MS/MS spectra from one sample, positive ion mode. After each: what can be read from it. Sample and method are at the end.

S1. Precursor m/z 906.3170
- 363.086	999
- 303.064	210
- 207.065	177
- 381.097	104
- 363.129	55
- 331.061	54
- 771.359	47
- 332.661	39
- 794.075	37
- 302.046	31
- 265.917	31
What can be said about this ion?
Best ion formula, uncertain: C46H52NO18+. This ion alone may not settle the call. It comes off at 293 s.

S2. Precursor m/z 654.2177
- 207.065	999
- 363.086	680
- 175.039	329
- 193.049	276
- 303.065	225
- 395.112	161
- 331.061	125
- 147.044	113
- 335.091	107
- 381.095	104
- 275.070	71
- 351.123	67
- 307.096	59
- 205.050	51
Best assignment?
C33H36NO13+; most likely C33H32O13 as [M+NH4]+. No structure assigned. It comes off at 293 s.
Peak formulas, by exact mass: 147.044: C9H7O2+; 175.039: C10H7O3+; 193.049: C10H9O4+; 205.050: C11H9O4+; 207.065: C11H11O4+; 275.070: C18H11O3+; 303.065: C19H11O4+; 331.061: C20H11O5+; 351.123: C21H19O5+; 363.086: C21H15O6+

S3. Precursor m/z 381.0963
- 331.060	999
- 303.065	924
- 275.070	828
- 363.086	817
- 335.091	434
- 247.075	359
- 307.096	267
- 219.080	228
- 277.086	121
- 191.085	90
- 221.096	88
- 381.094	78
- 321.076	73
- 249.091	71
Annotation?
Best ion formula, uncertain: C21H17O7+. It comes off at 296 s.

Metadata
Species: Stachytarpheta cayennensis
Mass spectrometer: Q Exactive
This injection: material: plant; extract: methanol-water (4:1); method: C18 reverse phase, positive mode, Q Exactive; latitude and longitude as deposited: 21.62 N, 158.02 W
Study: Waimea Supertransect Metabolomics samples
